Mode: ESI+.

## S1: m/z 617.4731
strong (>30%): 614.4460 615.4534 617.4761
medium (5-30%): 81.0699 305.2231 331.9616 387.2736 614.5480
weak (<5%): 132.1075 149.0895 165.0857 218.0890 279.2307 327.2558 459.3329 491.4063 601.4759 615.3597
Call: Tentative composition C36H66NaO6+. A better scan would help confirm this. RT 644 s.

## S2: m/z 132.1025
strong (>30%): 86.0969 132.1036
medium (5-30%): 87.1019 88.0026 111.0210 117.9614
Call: [M+H]+ of C6H13NO2; probably Leucine, CC(C)CC(N)C(=O)O or a near isomer. Likely class: Carboxylic acids and derivatives. Confidence 0.71. RT 641 s.
Candidates for C6H13NO2 [M+H]+, with the chance of each: Leucine, CC(C)CC(N)C(=O)O 0.71 | Isoleucine, CCC(C)C(N)C(=O)O 0.05 | something else 0.24
Peak formulas, by exact mass: 86.0969 C5H12N+ (CH2O2 lost)

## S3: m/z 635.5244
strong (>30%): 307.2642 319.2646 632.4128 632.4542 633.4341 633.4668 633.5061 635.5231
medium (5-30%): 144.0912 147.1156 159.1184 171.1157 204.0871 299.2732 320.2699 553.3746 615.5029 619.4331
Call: Tentative composition C39H71O6+. RT 646 s.

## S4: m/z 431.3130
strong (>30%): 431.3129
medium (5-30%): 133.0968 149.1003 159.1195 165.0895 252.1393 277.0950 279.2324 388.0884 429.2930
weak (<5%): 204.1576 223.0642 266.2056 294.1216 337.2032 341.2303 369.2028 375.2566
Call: Tentative composition C25H44NaO4+. This ion alone may not settle the call. RT 646 s.

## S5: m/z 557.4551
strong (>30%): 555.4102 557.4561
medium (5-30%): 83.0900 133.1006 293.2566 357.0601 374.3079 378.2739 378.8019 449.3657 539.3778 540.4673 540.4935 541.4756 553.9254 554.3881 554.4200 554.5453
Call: Tentative composition C36H61O4+. A better scan would help confirm this. RT 641 s.

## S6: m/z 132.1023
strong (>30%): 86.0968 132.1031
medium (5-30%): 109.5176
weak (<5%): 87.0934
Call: Ion C6H14NO2+, likely [M+H]+ of C6H13NO2; structure open. Likely class: Carboxylic acids and derivatives. Confidence 0.99. RT 644 s.
Candidates for C6H13NO2 [M+H]+, with the chance of each: Leucine, CC(C)CC(N)C(=O)O 0.11 | Isoleucine, CCC(C)C(N)C(=O)O 0.04 | something else 0.85
Peak formulas, by exact mass: 86.0968 C5H12N+ (CH2O2 lost) | 132.1031 C6H14NO2+ (precursor)

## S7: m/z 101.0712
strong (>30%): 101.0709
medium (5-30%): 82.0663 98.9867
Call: Tentative composition C4H9N2O+. A better scan would help confirm this. RT 645 s.

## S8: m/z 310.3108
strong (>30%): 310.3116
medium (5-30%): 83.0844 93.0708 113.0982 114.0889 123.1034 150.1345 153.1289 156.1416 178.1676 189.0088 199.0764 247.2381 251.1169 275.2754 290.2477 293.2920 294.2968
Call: The ion is C20H40NO+. A better scan would help confirm this. RT 637 s.

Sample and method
Organism: Mus musculus
Mass spectrometer: maXis
Preparation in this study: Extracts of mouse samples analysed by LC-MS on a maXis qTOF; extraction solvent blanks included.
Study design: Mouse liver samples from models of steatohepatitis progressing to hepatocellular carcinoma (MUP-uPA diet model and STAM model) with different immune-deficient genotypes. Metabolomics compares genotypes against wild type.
Genotype: Cd8a knockout
Model: STAM
Dataset: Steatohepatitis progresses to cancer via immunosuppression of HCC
